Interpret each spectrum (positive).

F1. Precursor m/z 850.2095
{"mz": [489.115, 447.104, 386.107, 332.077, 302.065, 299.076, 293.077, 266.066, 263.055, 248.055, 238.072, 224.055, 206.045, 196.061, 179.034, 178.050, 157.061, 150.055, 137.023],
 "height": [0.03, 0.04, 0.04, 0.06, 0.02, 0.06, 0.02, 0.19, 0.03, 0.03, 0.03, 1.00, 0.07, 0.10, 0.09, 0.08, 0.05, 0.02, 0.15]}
[M+H]+ of C36H39N3O21; a weak lead is O=C(NC(COC(=O)C(COC(=O)C(CO)NC(=O)c1cccc(O)c1O)NC(=O)c1cccc(O)c1O)C(=O)O)c1cc(C2OC(CO)C(O)C(O)C2O)cc(O)c1O or something close to it. Likely class: Peptidomimetics. RT 5.3 min.
Fragment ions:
  332.077 C16H14NO7+
  299.076 C13H15O8+
  266.066 C12H12NO6+
  224.055 C10H10NO5+
  206.045 C10H8NO4+
  196.061 C9H10NO4+
  179.034 C9H7O4+
  178.050 C9H8NO3+
  157.061 C6H9N2O3+
  137.023 C7H5O3+
Candidates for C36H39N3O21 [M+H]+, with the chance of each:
  O=C(NC(COC(=O)C(COC(=O)C(CO)NC(=O)c1cccc(O)c1O)NC(=O)c1cccc(O)c1O)C(=O)O)c1cc(C2OC(CO)C(O)C(O)C2O)cc(O)c1O: 0.18
  something else: 0.82

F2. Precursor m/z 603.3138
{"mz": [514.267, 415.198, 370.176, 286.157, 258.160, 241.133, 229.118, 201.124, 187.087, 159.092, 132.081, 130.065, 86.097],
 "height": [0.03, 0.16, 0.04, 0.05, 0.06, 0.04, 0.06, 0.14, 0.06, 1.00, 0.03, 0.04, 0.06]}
Ion formula probably C29H43N6O8+. RT 5.3 min.
Fragment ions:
  415.198 C21H27N4O5+ (loss of C8H16N2O3)
  286.157 C16H20N3O2+
  258.160 C15H20N3O+
  229.118 C10H17N2O4+
  201.124 C9H17N2O3+
  187.087 C11H11N2O+
  159.092 C10H11N2+
  86.097 C5H12N+

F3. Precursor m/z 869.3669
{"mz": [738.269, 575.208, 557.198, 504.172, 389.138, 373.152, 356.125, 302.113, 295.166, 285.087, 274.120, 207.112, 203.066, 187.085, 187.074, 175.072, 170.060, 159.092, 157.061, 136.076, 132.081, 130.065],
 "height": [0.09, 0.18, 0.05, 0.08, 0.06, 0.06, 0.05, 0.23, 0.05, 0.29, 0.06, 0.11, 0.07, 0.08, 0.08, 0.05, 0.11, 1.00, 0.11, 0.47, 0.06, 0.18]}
Ion C40H53N8O14+, likely [M+H]+ of C40H52N8O14; structure open. RT 5.4 min.
Fragment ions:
  302.113 C15H16N3O4+
  285.087 C15H13N2O4+
  274.120 C14H16N3O3+
  203.066 C7H11N2O5+
  187.074 C8H7N6+
  170.060 C11H8NO+
  159.092 C10H11N2+
  157.061 C6H9N2O3+
  136.076 C8H10NO+
  132.081 C9H10N+
  130.065 C9H8N+

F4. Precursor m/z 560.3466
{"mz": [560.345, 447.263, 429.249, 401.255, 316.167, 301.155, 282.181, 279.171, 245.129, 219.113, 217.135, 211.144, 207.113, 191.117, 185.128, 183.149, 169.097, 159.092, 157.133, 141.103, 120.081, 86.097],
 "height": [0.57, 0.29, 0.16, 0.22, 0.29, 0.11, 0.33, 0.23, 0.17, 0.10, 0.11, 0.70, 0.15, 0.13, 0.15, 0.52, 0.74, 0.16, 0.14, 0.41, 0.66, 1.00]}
Ion C29H46N5O6+, likely [M+H]+ of C29H45N5O6; structure open. Likely class: Polypeptides. RT 5.5 min.
Fragment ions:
  560.345 precursor
  447.263 C23H35N4O5+ (loss of C6H11NO)
  429.249 C23H33N4O4+ (loss of C6H13NO2)
  401.255 C22H33N4O3+ (loss of C7H13NO3)
  316.167 C17H22N3O3+
  301.155 C17H21N2O3+
  282.181 C14H24N3O3+
  279.171 C15H23N2O3+
  245.129 C14H17N2O2+
  219.113 C12H15N2O2+
  217.135 C13H17N2O+
  211.144 C11H19N2O2+
  207.113 C11H15N2O2+
  185.128 C9H17N2O2+
  183.149 C10H19N2O+
  169.097 C8H13N2O2+
  159.092 C10H11N2+
  157.133 C8H17N2O+
  141.103 C7H13N2O+
  120.081 C8H10N+
  86.097 C5H12N+

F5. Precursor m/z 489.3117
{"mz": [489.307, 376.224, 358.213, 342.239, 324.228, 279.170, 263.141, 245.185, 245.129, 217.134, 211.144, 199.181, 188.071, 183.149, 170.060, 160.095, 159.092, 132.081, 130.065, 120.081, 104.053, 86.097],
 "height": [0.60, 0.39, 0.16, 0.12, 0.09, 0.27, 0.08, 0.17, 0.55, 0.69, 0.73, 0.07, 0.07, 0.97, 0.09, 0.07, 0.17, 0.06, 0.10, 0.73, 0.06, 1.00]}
Small ions: 159.092 C10H11N2+, 132.081 C9H10N+, 130.065 C9H8N+, 120.081 C8H10N+, 86.097 C5H12N+. Often a marker: 159.092 (tryptophan immonium), 120.081 (phenylalanine immonium), 86.097 (leucine or isoleucine immonium); isomers are possible. RT 5.5 min.

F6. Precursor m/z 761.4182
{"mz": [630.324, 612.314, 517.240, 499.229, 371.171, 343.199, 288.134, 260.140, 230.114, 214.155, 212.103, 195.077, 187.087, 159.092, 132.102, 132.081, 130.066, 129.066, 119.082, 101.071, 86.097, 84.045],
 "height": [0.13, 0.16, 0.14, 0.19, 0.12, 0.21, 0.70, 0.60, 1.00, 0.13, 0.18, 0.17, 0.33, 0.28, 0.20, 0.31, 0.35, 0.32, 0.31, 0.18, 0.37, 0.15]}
Ion C36H57N8O10+, likely [M+H]+ of C36H56N8O10; structure open. RT 5.5 min.
Fragment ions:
  630.324 C30H44N7O8+ (loss of C6H13NO2)
  612.314 C30H42N7O7+ (loss of C6H15NO3)
  288.134 C15H18N3O3+
  260.140 C14H18N3O2+
  230.114 C9H16N3O4+
  214.155 C10H20N3O2+
  212.103 C9H14N3O3+
  195.077 C9H11N2O3+
  187.087 C11H11N2O+
  159.092 C10H11N2+
  132.102 C6H14NO2+
  132.081 C9H10N+
  130.066 C9H8N+
  129.066 C5H9N2O2+
  119.082 C4H11N2O2+
  101.071 C4H9N2O+
  86.097 C5H12N+
  84.045 C4H6NO+

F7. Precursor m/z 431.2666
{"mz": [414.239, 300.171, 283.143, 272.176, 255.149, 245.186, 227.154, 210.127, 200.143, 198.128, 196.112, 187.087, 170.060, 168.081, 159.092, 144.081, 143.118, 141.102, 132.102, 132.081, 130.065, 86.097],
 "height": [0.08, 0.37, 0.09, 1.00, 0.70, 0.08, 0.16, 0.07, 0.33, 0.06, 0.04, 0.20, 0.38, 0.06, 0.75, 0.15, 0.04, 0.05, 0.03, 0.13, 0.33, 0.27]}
Ion C23H35N4O4+, likely [M+H]+ of C23H34N4O4; structure open. This scan alone may not settle the call. RT 5.5 min.
Fragment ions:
  414.239 C23H32N3O4+ (loss of NH3)
  300.171 C17H22N3O2+ (loss of C6H13NO2)
  272.176 C16H22N3O+ (loss of C7H13NO3)
  255.149 C16H19N2O+ (loss of C7H16N2O3)
  245.186 C12H25N2O3+ (loss of C11H10N2O)
  227.154 C15H19N2+
  210.127 C15H16N+
  200.143 C14H18N+
  198.128 C14H16N+
  187.087 C11H11N2O+
  170.060 C11H8NO+
  168.081 C12H10N+
  159.092 C10H11N2+
  144.081 C10H10N+
  143.118 C7H15N2O+
  141.102 C7H13N2O+
  132.081 C9H10N+
  130.065 C9H8N+
  86.097 C5H12N+
Candidates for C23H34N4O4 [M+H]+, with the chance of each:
  CCC(C)C(NC(=O)C(N)Cc1c[nH]c2ccccc12)C(=O)NC(CC(C)C)C(=O)O: 0.08
  CCC(C)C(NC(=O)C(CC(C)C)NC(=O)C(N)Cc1c[nH]c2ccccc12)C(=O)O: 0.07
  CCC(C)C(NC(=O)C(NC(=O)C(N)Cc1c[nH]c2ccccc12)C(C)CC)C(=O)O: 0.06
  CC(C)CC(NC(=O)C(CC(C)C)NC(=O)C(N)Cc1c[nH]c2ccccc12)C(=O)O: 0.06
  something else: 0.73

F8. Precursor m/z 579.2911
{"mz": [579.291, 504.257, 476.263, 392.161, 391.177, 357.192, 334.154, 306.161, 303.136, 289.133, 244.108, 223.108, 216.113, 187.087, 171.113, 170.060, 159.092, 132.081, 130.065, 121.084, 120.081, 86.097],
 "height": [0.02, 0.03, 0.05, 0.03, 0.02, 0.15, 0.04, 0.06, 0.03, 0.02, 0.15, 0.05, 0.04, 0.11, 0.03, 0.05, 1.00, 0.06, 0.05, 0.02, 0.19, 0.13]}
Ion C30H39N6O6+, likely [M+H]+ of C30H38N6O6; structure open. Likely class: Polypeptides. RT 5.5 min.
Fragment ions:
  579.291 precursor
  357.192 C19H25N4O3+
  306.161 C19H20N3O+
  244.108 C13H14N3O2+
  223.108 C11H15N2O3+
  187.087 C11H11N2O+
  170.060 C11H8NO+
  159.092 C10H11N2+
  132.081 C9H10N+
  130.065 C9H8N+
  120.081 C8H10N+
  86.097 C5H12N+

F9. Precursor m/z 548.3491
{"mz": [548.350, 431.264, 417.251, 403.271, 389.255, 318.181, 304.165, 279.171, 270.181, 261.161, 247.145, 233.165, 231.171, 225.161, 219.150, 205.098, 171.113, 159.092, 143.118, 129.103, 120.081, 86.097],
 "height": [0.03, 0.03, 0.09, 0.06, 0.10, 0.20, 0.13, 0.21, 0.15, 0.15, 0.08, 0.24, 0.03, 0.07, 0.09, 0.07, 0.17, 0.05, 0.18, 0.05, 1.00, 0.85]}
Small ions: 129.103 C6H13N2O+, 120.081 C8H10N+, 86.097 C5H12N+. Often a marker: 120.081 (phenylalanine immonium), 86.097 (leucine or isoleucine immonium); isomers are possible. RT 5.6 min.

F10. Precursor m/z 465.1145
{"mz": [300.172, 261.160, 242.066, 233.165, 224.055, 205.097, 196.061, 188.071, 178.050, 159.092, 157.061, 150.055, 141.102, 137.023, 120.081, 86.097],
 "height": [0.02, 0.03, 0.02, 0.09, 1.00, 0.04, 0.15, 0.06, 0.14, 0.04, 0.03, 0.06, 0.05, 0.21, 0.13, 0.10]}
Tentatively 2,3-dihydroxy-N-benzoylserine dimer, O=C(NC(COC(=O)C(CO)NC(=O)c1cccc(O)c1O)C(=O)O)c1cccc(O)c1O (C20H20N2O11, [M+H]+). RT 5.6 min.
Fragment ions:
  224.055 C10H10NO5+
  196.061 C9H10NO4+
  188.071 C11H10NO2+
  178.050 C9H8NO3+
  150.055 C8H8NO2+
  141.102 C7H13N2O+
  137.023 C7H5O3+
  120.081 C8H10N+
  86.097 C5H12N+
Candidates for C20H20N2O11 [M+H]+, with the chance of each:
  2,3-dihydroxy-N-benzoylserine dimer, O=C(NC(COC(=O)C(CO)NC(=O)c1cccc(O)c1O)C(=O)O)c1cccc(O)c1O: 0.55
  something else: 0.45

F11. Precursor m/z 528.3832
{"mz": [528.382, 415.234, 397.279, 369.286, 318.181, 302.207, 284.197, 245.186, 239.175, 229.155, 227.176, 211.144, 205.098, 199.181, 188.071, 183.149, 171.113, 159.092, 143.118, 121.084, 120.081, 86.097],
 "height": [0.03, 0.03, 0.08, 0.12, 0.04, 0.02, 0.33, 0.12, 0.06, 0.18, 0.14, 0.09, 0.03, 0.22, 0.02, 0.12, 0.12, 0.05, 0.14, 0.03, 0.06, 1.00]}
Small ions: 120.081 C8H10N+, 86.097 C5H12N+. Often a marker: 86.097 (leucine or isoleucine immonium); isomers are possible. Ranked ion formulas (unconfirmed): C28H54N3O4S+ (95% of fragment height). RT 5.6 min.

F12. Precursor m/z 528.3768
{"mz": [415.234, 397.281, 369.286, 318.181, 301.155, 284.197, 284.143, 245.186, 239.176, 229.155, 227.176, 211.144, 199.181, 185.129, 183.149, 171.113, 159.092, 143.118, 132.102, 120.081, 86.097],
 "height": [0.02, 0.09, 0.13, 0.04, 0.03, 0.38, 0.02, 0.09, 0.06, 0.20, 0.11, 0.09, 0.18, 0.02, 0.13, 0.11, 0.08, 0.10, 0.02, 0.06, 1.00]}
Ion C26H50N5O6+, likely [M+H]+ of C26H49N5O6; structure open. This scan alone may not settle the call. RT 5.6 min.
Fragment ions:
  397.281 C20H37N4O4+ (loss of C6H13NO2)
  369.286 C19H37N4O3+ (loss of C7H13NO3)
  284.197 C14H26N3O3+
  245.186 C12H25N2O3+
  239.176 C13H23N2O2+
  229.155 C11H21N2O3+
  227.176 C12H23N2O2+
  211.144 C11H19N2O2+
  199.181 C11H23N2O+
  183.149 C10H19N2O+
  171.113 C8H15N2O2+
  159.092 C10H11N2+
  143.118 C7H15N2O+
  120.081 C8H10N+
  86.097 C5H12N+

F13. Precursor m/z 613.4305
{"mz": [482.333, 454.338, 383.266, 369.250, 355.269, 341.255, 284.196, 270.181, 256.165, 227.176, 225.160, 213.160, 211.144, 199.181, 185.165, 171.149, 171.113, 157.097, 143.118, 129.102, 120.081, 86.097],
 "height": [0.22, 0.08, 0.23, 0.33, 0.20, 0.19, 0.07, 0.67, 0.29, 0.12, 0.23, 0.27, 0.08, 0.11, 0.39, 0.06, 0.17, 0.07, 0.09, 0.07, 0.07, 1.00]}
Small ions: 120.081 C8H10N+, 86.097 C5H12N+. Often a marker: 86.097 (leucine or isoleucine immonium); isomers are possible. RT 5.6 min.

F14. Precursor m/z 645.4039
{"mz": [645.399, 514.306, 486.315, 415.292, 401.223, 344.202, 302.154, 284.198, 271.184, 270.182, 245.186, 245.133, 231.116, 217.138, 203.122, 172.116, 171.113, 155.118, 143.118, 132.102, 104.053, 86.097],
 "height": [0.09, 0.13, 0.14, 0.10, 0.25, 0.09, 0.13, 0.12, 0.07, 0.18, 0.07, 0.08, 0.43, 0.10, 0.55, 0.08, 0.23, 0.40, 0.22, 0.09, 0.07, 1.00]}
Ion C30H57N6O7S+, likely [M+H]+ of C30H56N6O7S; structure open. RT 5.6 min.
Fragment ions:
  645.399 precursor
  514.306 C24H44N5O5S+ (loss of C6H13NO2)
  486.315 C28H44N3O2S+ (loss of C2H13N3O5)
  415.292 C20H39N4O5+
  401.223 C18H33N4O4S+
  284.198 C14H26N3O3+
  270.182 C13H24N3O3+
  245.186 C12H25N2O3+
  217.138 C10H21N2OS+
  203.122 C9H19N2OS+
  171.113 C8H15N2O2+
  155.118 C8H15N2O+
  143.118 C7H15N2O+
  132.102 C6H14NO2+
  104.053 C4H10NS+
  86.097 C5H12N+

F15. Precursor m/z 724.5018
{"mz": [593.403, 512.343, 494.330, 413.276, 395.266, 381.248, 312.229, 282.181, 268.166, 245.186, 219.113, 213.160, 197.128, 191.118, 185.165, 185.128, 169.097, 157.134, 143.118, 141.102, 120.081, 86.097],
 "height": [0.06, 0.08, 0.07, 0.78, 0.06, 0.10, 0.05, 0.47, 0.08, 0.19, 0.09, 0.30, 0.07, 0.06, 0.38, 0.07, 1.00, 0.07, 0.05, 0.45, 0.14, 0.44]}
Ion C36H66N7O8+, likely [M+H]+ of C36H65N7O8; structure open. RT 5.7 min.
Fragment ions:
  494.330 C20H44N7O7+
  413.276 C20H37N4O5+
  312.229 C16H30N3O3+
  282.181 C14H24N3O3+
  268.166 C13H22N3O3+
  245.186 C12H25N2O3+
  219.113 C12H15N2O2+
  213.160 C11H21N2O2+
  197.128 C10H17N2O2+
  191.118 C11H15N2O+
  185.165 C10H21N2O+
  185.128 C9H17N2O2+
  169.097 C8H13N2O2+
  157.134 C8H17N2O+
  143.118 C7H15N2O+
  141.102 C7H13N2O+
  120.081 C8H10N+
  86.097 C5H12N+

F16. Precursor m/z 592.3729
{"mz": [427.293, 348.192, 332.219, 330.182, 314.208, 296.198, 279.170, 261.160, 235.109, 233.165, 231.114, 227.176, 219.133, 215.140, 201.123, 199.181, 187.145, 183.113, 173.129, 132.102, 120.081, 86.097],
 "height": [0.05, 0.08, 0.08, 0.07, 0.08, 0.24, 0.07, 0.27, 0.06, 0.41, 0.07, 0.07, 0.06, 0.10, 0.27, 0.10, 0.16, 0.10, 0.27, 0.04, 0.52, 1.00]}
Small ions: 120.081 C8H10N+, 86.097 C5H12N+. Often a marker: 120.081 (phenylalanine immonium), 86.097 (leucine or isoleucine immonium); isomers are possible. RT 5.7 min.

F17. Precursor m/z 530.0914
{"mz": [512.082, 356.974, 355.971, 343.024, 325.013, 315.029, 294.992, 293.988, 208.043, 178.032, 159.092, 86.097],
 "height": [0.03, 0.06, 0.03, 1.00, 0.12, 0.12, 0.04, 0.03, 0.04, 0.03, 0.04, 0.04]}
Ranked ion formulas (unconfirmed): C16H26N3O13P2+ (97% of fragment height). RT 5.7 min.

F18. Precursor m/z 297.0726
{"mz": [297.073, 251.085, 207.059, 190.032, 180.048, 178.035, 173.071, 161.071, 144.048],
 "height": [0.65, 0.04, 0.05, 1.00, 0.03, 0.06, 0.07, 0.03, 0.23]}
[M+H]+ of C13H16N2O2S2, probably OCC1CSC(C2CSC(c3ccccc3O)=N2)N1. RT 5.7 min.
Fragment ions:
  297.073 precursor
  207.059 C10H11N2OS+ (loss of C3H6OS)
  190.032 C10H8NOS+ (loss of C3H9NOS)
  178.035 C6H12NOS2+ (loss of C7H5NO)
  173.071 C10H9N2O+ (loss of C3H8OS2)
  144.048 C6H10NOS+ (loss of C7H7NOS)
Candidates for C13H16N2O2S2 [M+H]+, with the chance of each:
  OCC1CSC(C2CSC(c3ccccc3O)=N2)N1: 0.78
  something else: 0.22

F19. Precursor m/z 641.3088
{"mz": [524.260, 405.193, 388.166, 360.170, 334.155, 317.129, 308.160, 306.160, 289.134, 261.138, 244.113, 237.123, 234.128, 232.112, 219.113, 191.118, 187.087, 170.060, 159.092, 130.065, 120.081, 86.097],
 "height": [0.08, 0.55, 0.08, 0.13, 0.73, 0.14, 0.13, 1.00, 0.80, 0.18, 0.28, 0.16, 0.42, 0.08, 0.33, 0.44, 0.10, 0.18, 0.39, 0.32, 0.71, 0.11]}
Likely CC(NC(=O)C(Cc1ccccc1)NC(=O)C(C)NC(=O)C(Cc1ccccc1)NC(=O)C(N)Cc1c[nH]c2ccccc12)C(=O)O or a close isomer (C35H40N6O6, [M+H]+). RT 5.7 min.
Fragment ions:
  405.193 C23H25N4O3+
  388.166 C23H22N3O3+
  360.170 C22H22N3O2+
  334.155 C20H20N3O2+
  317.129 C20H17N2O2+
  308.160 C15H22N3O4+
  306.160 C19H20N3O+
  289.134 C19H17N2O+
  261.138 C18H17N2+
  244.113 C18H14N+
  237.123 C12H17N2O3+
  234.128 C17H16N+
  232.112 C17H14N+
  219.113 C12H15N2O2+
  191.118 C11H15N2O+
  187.087 C11H11N2O+
  170.060 C11H8NO+
  159.092 C10H11N2+
  130.065 C9H8N+
  120.081 C8H10N+
  86.097 C5H12N+
Candidates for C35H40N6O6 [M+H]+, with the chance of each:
  CC(NC(=O)C(Cc1ccccc1)NC(=O)C(C)NC(=O)C(Cc1ccccc1)NC(=O)C(N)Cc1c[nH]c2ccccc12)C(=O)O: 0.72
  something else: 0.28

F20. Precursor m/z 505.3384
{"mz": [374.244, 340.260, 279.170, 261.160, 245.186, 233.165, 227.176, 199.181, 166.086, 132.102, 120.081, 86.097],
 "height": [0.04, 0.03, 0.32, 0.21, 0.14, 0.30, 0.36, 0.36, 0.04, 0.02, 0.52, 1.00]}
[M+H]+ of C27H44N4O5; a weak lead is CC(C)CC(N)C(=O)NC(CC(C)C)C(=O)NC(CC(C)C)C(=O)NC(Cc1ccccc1)C(=O)O or something close to it. RT 5.7 min.
Fragment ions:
  374.244 C21H32N3O3+ (loss of C6H13NO2)
  279.170 C15H23N2O3+
  261.160 C15H21N2O2+
  245.186 C12H25N2O3+
  233.165 C14H21N2O+
  227.176 C12H23N2O2+
  199.181 C11H23N2O+
  120.081 C8H10N+
  86.097 C5H12N+
Candidates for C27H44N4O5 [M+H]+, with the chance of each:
  CC(C)CC(N)C(=O)NC(CC(C)C)C(=O)NC(CC(C)C)C(=O)NC(Cc1ccccc1)C(=O)O: 0.16
  CCC(C)C(N)C(=O)NC(C(=O)NC(C(=O)NC(Cc1ccccc1)C(=O)O)C(C)CC)C(C)CC: 0.06
  something else: 0.78

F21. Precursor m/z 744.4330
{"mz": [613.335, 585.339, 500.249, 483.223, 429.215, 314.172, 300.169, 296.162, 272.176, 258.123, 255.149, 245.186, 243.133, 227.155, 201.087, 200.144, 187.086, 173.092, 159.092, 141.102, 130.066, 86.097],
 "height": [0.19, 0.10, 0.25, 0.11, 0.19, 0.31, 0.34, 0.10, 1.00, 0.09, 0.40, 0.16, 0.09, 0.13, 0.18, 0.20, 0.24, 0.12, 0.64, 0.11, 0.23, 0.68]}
Ion C37H58N7O9+, likely [M+H]+ of C37H57N7O9; structure open. RT 5.8 min.
Fragment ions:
  272.176 C16H22N3O+
  255.149 C16H19N2O+
  245.186 C12H25N2O3+
  227.155 C15H19N2+
  201.087 C8H13N2O4+
  200.144 C14H18N+
  187.086 C9H9N5+•
  173.092 C7H13N2O3+
  159.092 C10H11N2+
  141.102 C7H13N2O+
  130.066 C9H8N+
  86.097 C5H12N+

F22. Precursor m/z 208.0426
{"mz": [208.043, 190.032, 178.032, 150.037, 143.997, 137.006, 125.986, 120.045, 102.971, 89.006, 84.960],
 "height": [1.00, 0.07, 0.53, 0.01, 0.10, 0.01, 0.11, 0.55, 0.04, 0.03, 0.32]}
Ion C10H10NO2S+, likely [M+H]+ of C10H9NO2S; structure open. RT 5.8 min.
Fragment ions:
  208.043 precursor
  190.032 C10H8NOS+ (loss of H2O)
  178.032 C9H8NOS+ (loss of CH2O)
  120.045 C7H6NO+ (loss of C3H4OS)
  89.006 C3H5OS+ (loss of C7H5NO)
Candidates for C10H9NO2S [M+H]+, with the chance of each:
  2-(2-hydroxyphenyl)-4,5-dihydro-1,3-thiazole-4-carbaldehyde, O=CC1CSC(c2ccccc2O)=N1: 0.13
  2-[5-(hydroxymethyl)-1,3-thiazol-2-yl]phenol, OCc1cnc(-c2ccccc2O)s1: 0.07
  something else: 0.80

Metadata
Organism or sample type: Escherichia coli
Acquired on: Q Exactive
Study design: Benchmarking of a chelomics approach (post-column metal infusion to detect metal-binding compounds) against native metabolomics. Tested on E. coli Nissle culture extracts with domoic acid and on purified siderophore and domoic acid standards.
Material: culture extract
Method: chelomics
Treatment: domoic acid
Strain: Nissle
Title: 01212021 Chelomics-versus-native-metabolomics benchmarking data
Keywords: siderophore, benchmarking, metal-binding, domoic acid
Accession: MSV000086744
